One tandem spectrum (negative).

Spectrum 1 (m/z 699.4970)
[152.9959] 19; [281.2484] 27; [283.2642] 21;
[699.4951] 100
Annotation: Ion C39H72O8P-, likely [M-H]- of C39H73O8P; structure open. Confidence 0.90.
Annotated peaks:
- m/z 152.9959 C3H6O5P-
- m/z 281.2484 C18H33O2-
- m/z 283.2642 C18H35O2-
- m/z 699.4951 C39H72O8P- precursor
